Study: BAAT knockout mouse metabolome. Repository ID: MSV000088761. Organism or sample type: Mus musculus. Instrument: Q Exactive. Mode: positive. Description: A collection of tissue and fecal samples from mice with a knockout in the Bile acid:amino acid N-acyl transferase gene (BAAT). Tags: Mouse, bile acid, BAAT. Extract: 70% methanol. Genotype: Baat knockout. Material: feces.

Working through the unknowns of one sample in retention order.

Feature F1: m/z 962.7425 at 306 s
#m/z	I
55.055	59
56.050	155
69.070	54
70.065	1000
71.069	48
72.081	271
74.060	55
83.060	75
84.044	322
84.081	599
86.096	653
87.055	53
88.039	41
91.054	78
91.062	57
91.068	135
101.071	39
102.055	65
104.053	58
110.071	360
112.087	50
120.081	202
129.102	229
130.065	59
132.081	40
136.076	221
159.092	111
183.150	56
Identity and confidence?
Fragments with one fitting formula: 159.092 C10H11N2+, 136.076 C8H10NO+, 130.065 C9H8N+, 110.071 C5H8N3+, 102.055 C4H8NO2+, 91.054 C7H7+, 87.055 C3H7N2O+, 86.096 C5H12N+, 84.081 C5H10N+, 84.044 C4H6NO+, 83.060 C4H7N2+, 74.060 C3H8NO+, 72.081 C4H10N+, 70.065 C4H8N+, 69.070 C5H9+, 56.050 C3H6N+, 55.055 C4H7+. Commonly read as 136.076 (tyrosine immonium), 110.071 (histidine immonium), 86.096 (leucine or isoleucine immonium), though other structures fit.

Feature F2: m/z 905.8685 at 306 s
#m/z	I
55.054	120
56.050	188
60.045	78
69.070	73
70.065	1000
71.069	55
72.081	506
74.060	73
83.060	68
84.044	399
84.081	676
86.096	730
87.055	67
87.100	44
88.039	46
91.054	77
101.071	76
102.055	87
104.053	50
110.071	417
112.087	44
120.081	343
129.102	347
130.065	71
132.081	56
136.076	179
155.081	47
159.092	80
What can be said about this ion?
Fragments with one fitting formula: 159.092 C10H11N2+, 136.076 C8H10NO+, 132.081 C9H10N+, 130.065 C9H8N+, 110.071 C5H8N3+, 102.055 C4H8NO2+, 101.071 C4H9N2O+, 91.054 C7H7+, 87.055 C3H7N2O+, 86.096 C5H12N+, 84.081 C5H10N+, 84.044 C4H6NO+, 83.060 C4H7N2+, 74.060 C3H8NO+, 72.081 C4H10N+, 70.065 C4H8N+, 69.070 C5H9+, 60.045 C2H6NO+, 56.050 C3H6N+, 55.054 C4H7+. Commonly read as 136.076 (tyrosine immonium), 110.071 (histidine immonium), 86.096 (leucine or isoleucine immonium), though other structures fit.

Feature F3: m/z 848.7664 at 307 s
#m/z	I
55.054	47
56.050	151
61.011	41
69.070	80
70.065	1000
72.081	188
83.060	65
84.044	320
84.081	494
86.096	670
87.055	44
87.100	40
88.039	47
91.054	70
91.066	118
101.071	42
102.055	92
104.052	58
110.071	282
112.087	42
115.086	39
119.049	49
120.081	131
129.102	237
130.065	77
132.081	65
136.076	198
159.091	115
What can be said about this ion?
Fragments with one fitting formula: 159.091 C10H11N2+, 136.076 C8H10NO+, 132.081 C9H10N+, 130.065 C9H8N+, 110.071 C5H8N3+, 102.055 C4H8NO2+, 91.054 C7H7+, 86.096 C5H12N+, 84.081 C5H10N+, 84.044 C4H6NO+, 83.060 C4H7N2+, 72.081 C4H10N+, 70.065 C4H8N+, 69.070 C5H9+, 56.050 C3H6N+. Commonly read as 136.076 (tyrosine immonium), 110.071 (histidine immonium), 86.096 (leucine or isoleucine immonium), though other structures fit.

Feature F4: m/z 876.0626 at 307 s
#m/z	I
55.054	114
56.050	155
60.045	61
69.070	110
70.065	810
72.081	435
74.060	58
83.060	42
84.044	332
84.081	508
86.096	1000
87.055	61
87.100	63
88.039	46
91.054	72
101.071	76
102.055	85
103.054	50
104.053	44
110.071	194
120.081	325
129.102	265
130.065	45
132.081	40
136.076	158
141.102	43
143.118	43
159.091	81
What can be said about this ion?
Fragments with one fitting formula: 159.091 C10H11N2+, 136.076 C8H10NO+, 110.071 C5H8N3+, 102.055 C4H8NO2+, 101.071 C4H9N2O+, 91.054 C7H7+, 87.055 C3H7N2O+, 86.096 C5H12N+, 84.081 C5H10N+, 84.044 C4H6NO+, 74.060 C3H8NO+, 72.081 C4H10N+, 70.065 C4H8N+, 69.070 C5H9+, 60.045 C2H6NO+, 56.050 C3H6N+, 55.054 C4H7+. Commonly read as 136.076 (tyrosine immonium), 110.071 (histidine immonium), 86.096 (leucine or isoleucine immonium), though other structures fit.

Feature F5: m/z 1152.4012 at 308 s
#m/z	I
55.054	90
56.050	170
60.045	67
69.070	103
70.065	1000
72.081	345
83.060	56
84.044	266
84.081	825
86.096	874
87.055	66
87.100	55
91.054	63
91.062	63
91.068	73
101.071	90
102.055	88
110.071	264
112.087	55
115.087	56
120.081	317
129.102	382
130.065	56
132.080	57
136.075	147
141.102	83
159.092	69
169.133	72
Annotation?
Fragments with one fitting formula: 169.133 C9H17N2O+, 159.092 C10H11N2+, 141.102 C7H13N2O+, 136.075 C8H10NO+, 132.080 C9H10N+, 130.065 C9H8N+, 115.087 C5H11N2O+, 112.087 C5H10N3+, 110.071 C5H8N3+, 102.055 C4H8NO2+, 101.071 C4H9N2O+, 91.054 C7H7+, 87.055 C3H7N2O+, 86.096 C5H12N+, 84.081 C5H10N+, 84.044 C4H6NO+, 83.060 C4H7N2+, 72.081 C4H10N+, 70.065 C4H8N+, 69.070 C5H9+, 60.045 C2H6NO+, 56.050 C3H6N+, 55.054 C4H7+. Commonly read as 110.071 (histidine immonium), 86.096 (leucine or isoleucine immonium), 84.081 (lysine or pipecolate immonium), though other structures fit.

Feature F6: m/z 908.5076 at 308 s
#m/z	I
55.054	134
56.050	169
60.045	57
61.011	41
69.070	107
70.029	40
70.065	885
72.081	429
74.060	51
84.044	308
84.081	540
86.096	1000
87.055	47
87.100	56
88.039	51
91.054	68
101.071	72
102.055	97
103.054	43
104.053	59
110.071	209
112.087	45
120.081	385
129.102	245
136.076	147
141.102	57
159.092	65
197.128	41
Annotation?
Fragments with one fitting formula: 159.092 C10H11N2+, 141.102 C7H13N2O+, 136.076 C8H10NO+, 110.071 C5H8N3+, 102.055 C4H8NO2+, 101.071 C4H9N2O+, 91.054 C7H7+, 88.039 C3H6NO2+, 86.096 C5H12N+, 84.081 C5H10N+, 84.044 C4H6NO+, 74.060 C3H8NO+, 72.081 C4H10N+, 70.065 C4H8N+, 69.070 C5H9+, 60.045 C2H6NO+, 56.050 C3H6N+, 55.054 C4H7+. Commonly read as 110.071 (histidine immonium), 86.096 (leucine or isoleucine immonium), 84.081 (lysine or pipecolate immonium), though other structures fit.

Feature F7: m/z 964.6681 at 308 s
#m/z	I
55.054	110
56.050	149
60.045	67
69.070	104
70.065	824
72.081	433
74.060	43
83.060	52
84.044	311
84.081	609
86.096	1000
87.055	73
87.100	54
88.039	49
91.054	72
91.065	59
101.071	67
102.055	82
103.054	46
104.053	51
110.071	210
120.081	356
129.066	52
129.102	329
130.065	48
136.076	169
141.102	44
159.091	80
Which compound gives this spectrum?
Fragments with one fitting formula: 159.091 C10H11N2+, 136.076 C8H10NO+, 129.066 C5H9N2O2+, 110.071 C5H8N3+, 102.055 C4H8NO2+, 101.071 C4H9N2O+, 91.054 C7H7+, 87.055 C3H7N2O+, 86.096 C5H12N+, 84.081 C5H10N+, 84.044 C4H6NO+, 83.060 C4H7N2+, 72.081 C4H10N+, 70.065 C4H8N+, 69.070 C5H9+, 60.045 C2H6NO+, 56.050 C3H6N+, 55.054 C4H7+. Commonly read as 136.076 (tyrosine immonium), 110.071 (histidine immonium), 86.096 (leucine or isoleucine immonium), though other structures fit.

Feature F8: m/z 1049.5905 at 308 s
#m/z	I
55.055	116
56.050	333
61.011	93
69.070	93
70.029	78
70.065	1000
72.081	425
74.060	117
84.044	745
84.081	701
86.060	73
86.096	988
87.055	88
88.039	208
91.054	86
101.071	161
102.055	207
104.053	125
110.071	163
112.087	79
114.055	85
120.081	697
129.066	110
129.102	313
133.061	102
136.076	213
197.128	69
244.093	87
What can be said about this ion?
Fragments with one fitting formula: 136.076 C8H10NO+, 129.066 C5H9N2O2+, 114.055 C5H8NO2+, 112.087 C5H10N3+, 110.071 C5H8N3+, 102.055 C4H8NO2+, 101.071 C4H9N2O+, 91.054 C7H7+, 88.039 C3H6NO2+, 87.055 C3H7N2O+, 86.096 C5H12N+, 86.060 C4H8NO+, 84.081 C5H10N+, 84.044 C4H6NO+, 74.060 C3H8NO+, 72.081 C4H10N+, 70.065 C4H8N+, 70.029 C3H4NO+, 69.070 C5H9+, 56.050 C3H6N+, 55.055 C4H7+. Commonly read as 136.076 (tyrosine immonium), 110.071 (histidine immonium), 86.096 (leucine or isoleucine immonium), though other structures fit.

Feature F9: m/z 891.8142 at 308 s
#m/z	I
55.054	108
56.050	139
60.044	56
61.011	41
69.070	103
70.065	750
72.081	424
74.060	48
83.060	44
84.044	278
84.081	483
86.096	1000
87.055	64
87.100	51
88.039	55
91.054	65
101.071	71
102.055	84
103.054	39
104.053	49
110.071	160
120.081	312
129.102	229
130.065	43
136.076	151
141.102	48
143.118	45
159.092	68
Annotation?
Fragments with one fitting formula: 159.092 C10H11N2+, 136.076 C8H10NO+, 110.071 C5H8N3+, 102.055 C4H8NO2+, 101.071 C4H9N2O+, 91.054 C7H7+, 88.039 C3H6NO2+, 87.055 C3H7N2O+, 86.096 C5H12N+, 84.081 C5H10N+, 84.044 C4H6NO+, 72.081 C4H10N+, 70.065 C4H8N+, 69.070 C5H9+, 60.044 C2H6NO+, 56.050 C3H6N+, 55.054 C4H7+. Commonly read as 136.076 (tyrosine immonium), 110.071 (histidine immonium), 86.096 (leucine or isoleucine immonium), though other structures fit.

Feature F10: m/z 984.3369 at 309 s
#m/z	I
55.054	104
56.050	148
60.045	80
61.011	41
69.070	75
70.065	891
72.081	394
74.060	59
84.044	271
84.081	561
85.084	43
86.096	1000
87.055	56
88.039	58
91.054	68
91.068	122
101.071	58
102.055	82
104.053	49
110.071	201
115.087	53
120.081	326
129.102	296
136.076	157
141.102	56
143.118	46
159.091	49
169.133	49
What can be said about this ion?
Fragments with one fitting formula: 141.102 C7H13N2O+, 136.076 C8H10NO+, 115.087 C5H11N2O+, 110.071 C5H8N3+, 102.055 C4H8NO2+, 101.071 C4H9N2O+, 91.054 C7H7+, 88.039 C3H6NO2+, 87.055 C3H7N2O+, 86.096 C5H12N+, 84.081 C5H10N+, 84.044 C4H6NO+, 74.060 C3H8NO+, 72.081 C4H10N+, 70.065 C4H8N+, 69.070 C5H9+, 60.045 C2H6NO+, 56.050 C3H6N+, 55.054 C4H7+. Commonly read as 136.076 (tyrosine immonium), 110.071 (histidine immonium), 86.096 (leucine or isoleucine immonium), though other structures fit.

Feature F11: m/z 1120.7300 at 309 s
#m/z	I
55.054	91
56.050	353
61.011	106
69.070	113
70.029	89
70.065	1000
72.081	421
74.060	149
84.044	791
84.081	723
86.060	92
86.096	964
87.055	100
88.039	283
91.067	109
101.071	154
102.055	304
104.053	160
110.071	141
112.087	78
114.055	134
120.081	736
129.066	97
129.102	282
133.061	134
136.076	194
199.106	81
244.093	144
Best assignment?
Fragments with one fitting formula: 136.076 C8H10NO+, 129.066 C5H9N2O2+, 114.055 C5H8NO2+, 112.087 C5H10N3+, 110.071 C5H8N3+, 102.055 C4H8NO2+, 101.071 C4H9N2O+, 88.039 C3H6NO2+, 87.055 C3H7N2O+, 86.096 C5H12N+, 86.060 C4H8NO+, 84.081 C5H10N+, 84.044 C4H6NO+, 74.060 C3H8NO+, 72.081 C4H10N+, 70.065 C4H8N+, 70.029 C3H4NO+, 69.070 C5H9+, 56.050 C3H6N+, 55.054 C4H7+. Commonly read as 136.076 (tyrosine immonium), 86.096 (leucine or isoleucine immonium), 84.081 (lysine or pipecolate immonium), though other structures fit.

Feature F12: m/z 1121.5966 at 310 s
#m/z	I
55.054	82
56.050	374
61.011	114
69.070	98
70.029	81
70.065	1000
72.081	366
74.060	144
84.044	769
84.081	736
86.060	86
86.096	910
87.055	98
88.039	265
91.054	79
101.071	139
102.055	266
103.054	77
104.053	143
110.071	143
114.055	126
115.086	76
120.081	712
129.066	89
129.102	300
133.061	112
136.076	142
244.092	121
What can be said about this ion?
Fragments with one fitting formula: 136.076 C8H10NO+, 129.066 C5H9N2O2+, 115.086 C5H11N2O+, 114.055 C5H8NO2+, 110.071 C5H8N3+, 103.054 C8H7+, 102.055 C4H8NO2+, 101.071 C4H9N2O+, 91.054 C7H7+, 88.039 C3H6NO2+, 87.055 C3H7N2O+, 86.096 C5H12N+, 86.060 C4H8NO+, 84.081 C5H10N+, 84.044 C4H6NO+, 74.060 C3H8NO+, 72.081 C4H10N+, 70.065 C4H8N+, 70.029 C3H4NO+, 69.070 C5H9+, 56.050 C3H6N+, 55.054 C4H7+. Commonly read as 86.096 (leucine or isoleucine immonium), 84.081 (lysine or pipecolate immonium), 84.044 (glutamate or glutamine fragment), though other structures fit.

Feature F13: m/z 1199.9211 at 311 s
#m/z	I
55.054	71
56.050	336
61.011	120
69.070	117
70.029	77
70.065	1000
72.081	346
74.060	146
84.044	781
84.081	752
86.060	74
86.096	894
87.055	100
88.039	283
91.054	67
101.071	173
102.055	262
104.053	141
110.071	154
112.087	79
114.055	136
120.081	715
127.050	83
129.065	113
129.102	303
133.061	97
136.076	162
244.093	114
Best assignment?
Fragments with one fitting formula: 136.076 C8H10NO+, 129.065 C5H9N2O2+, 127.050 C5H7N2O2+, 114.055 C5H8NO2+, 112.087 C5H10N3+, 110.071 C5H8N3+, 102.055 C4H8NO2+, 101.071 C4H9N2O+, 91.054 C7H7+, 88.039 C3H6NO2+, 87.055 C3H7N2O+, 86.096 C5H12N+, 86.060 C4H8NO+, 84.081 C5H10N+, 84.044 C4H6NO+, 74.060 C3H8NO+, 72.081 C4H10N+, 70.065 C4H8N+, 70.029 C3H4NO+, 69.070 C5H9+, 56.050 C3H6N+, 55.054 C4H7+. Commonly read as 136.076 (tyrosine immonium), 110.071 (histidine immonium), 86.096 (leucine or isoleucine immonium), though other structures fit.

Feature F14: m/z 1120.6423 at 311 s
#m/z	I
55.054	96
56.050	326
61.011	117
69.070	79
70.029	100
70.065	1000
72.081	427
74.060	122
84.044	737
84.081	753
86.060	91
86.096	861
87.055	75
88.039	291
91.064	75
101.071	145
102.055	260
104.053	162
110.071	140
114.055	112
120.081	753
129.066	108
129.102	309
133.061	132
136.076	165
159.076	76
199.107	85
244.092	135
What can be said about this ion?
Fragments with one fitting formula: 159.076 C6H11N2O3+, 136.076 C8H10NO+, 129.066 C5H9N2O2+, 114.055 C5H8NO2+, 110.071 C5H8N3+, 102.055 C4H8NO2+, 101.071 C4H9N2O+, 88.039 C3H6NO2+, 87.055 C3H7N2O+, 86.096 C5H12N+, 86.060 C4H8NO+, 84.081 C5H10N+, 84.044 C4H6NO+, 74.060 C3H8NO+, 72.081 C4H10N+, 70.065 C4H8N+, 70.029 C3H4NO+, 69.070 C5H9+, 56.050 C3H6N+, 55.054 C4H7+. Commonly read as 136.076 (tyrosine immonium), 86.096 (leucine or isoleucine immonium), 84.081 (lysine or pipecolate immonium), though other structures fit.

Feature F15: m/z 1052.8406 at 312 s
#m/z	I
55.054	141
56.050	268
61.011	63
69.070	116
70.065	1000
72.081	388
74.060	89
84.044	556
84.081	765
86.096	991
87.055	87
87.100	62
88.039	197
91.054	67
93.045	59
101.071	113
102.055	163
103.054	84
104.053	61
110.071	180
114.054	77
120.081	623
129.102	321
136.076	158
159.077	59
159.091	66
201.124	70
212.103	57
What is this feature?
Fragments with one fitting formula: 136.076 C8H10NO+, 110.071 C5H8N3+, 103.054 C8H7+, 102.055 C4H8NO2+, 101.071 C4H9N2O+, 93.045 C5H5N2+, 91.054 C7H7+, 88.039 C3H6NO2+, 87.055 C3H7N2O+, 86.096 C5H12N+, 84.081 C5H10N+, 84.044 C4H6NO+, 74.060 C3H8NO+, 72.081 C4H10N+, 70.065 C4H8N+, 69.070 C5H9+, 56.050 C3H6N+, 55.054 C4H7+. Commonly read as 136.076 (tyrosine immonium), 110.071 (histidine immonium), 86.096 (leucine or isoleucine immonium), though other structures fit.

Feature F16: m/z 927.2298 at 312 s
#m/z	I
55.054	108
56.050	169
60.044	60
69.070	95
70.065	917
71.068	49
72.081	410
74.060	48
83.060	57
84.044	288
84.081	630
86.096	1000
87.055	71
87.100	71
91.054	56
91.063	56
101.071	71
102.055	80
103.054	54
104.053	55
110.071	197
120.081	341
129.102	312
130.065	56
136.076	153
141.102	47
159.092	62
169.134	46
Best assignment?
Fragments with one fitting formula: 159.092 C10H11N2+, 136.076 C8H10NO+, 130.065 C9H8N+, 110.071 C5H8N3+, 103.054 C8H7+, 102.055 C4H8NO2+, 101.071 C4H9N2O+, 91.054 C7H7+, 87.055 C3H7N2O+, 86.096 C5H12N+, 84.081 C5H10N+, 84.044 C4H6NO+, 83.060 C4H7N2+, 72.081 C4H10N+, 70.065 C4H8N+, 69.070 C5H9+, 60.044 C2H6NO+, 56.050 C3H6N+, 55.054 C4H7+. Commonly read as 136.076 (tyrosine immonium), 110.071 (histidine immonium), 86.096 (leucine or isoleucine immonium), though other structures fit.

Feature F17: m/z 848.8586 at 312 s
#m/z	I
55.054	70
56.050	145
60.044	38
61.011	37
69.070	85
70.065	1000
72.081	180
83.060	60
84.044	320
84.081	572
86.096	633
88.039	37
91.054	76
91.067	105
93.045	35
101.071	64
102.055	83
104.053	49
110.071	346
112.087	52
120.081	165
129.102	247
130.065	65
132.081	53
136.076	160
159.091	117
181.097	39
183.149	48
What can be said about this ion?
Fragments with one fitting formula: 159.091 C10H11N2+, 136.076 C8H10NO+, 132.081 C9H10N+, 130.065 C9H8N+, 112.087 C5H10N3+, 110.071 C5H8N3+, 102.055 C4H8NO2+, 101.071 C4H9N2O+, 91.054 C7H7+, 86.096 C5H12N+, 84.081 C5H10N+, 84.044 C4H6NO+, 83.060 C4H7N2+, 72.081 C4H10N+, 70.065 C4H8N+, 69.070 C5H9+, 56.050 C3H6N+, 55.054 C4H7+. Commonly read as 136.076 (tyrosine immonium), 110.071 (histidine immonium), 86.096 (leucine or isoleucine immonium), though other structures fit.

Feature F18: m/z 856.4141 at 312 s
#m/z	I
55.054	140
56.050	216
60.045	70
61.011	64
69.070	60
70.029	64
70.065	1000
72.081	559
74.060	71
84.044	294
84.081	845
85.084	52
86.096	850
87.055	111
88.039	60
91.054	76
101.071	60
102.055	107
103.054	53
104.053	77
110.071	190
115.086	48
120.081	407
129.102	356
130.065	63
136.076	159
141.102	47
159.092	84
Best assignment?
Fragments with one fitting formula: 159.092 C10H11N2+, 136.076 C8H10NO+, 130.065 C9H8N+, 110.071 C5H8N3+, 103.054 C8H7+, 102.055 C4H8NO2+, 101.071 C4H9N2O+, 91.054 C7H7+, 88.039 C3H6NO2+, 87.055 C3H7N2O+, 86.096 C5H12N+, 84.081 C5H10N+, 84.044 C4H6NO+, 74.060 C3H8NO+, 72.081 C4H10N+, 70.065 C4H8N+, 70.029 C3H4NO+, 69.070 C5H9+, 60.045 C2H6NO+, 56.050 C3H6N+, 55.054 C4H7+. Commonly read as 136.076 (tyrosine immonium), 110.071 (histidine immonium), 86.096 (leucine or isoleucine immonium), though other structures fit.

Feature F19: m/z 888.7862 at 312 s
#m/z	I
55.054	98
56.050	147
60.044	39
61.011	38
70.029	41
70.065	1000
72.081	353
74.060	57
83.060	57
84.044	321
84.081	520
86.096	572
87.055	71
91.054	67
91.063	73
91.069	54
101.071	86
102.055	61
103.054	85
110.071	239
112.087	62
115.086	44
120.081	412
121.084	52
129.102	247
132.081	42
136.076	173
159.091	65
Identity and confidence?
Fragments with one fitting formula: 159.091 C10H11N2+, 136.076 C8H10NO+, 112.087 C5H10N3+, 110.071 C5H8N3+, 103.054 C8H7+, 102.055 C4H8NO2+, 101.071 C4H9N2O+, 91.054 C7H7+, 87.055 C3H7N2O+, 86.096 C5H12N+, 84.081 C5H10N+, 84.044 C4H6NO+, 83.060 C4H7N2+, 74.060 C3H8NO+, 72.081 C4H10N+, 70.065 C4H8N+, 56.050 C3H6N+, 55.054 C4H7+. Commonly read as 136.076 (tyrosine immonium), 110.071 (histidine immonium), 86.096 (leucine or isoleucine immonium), though other structures fit.
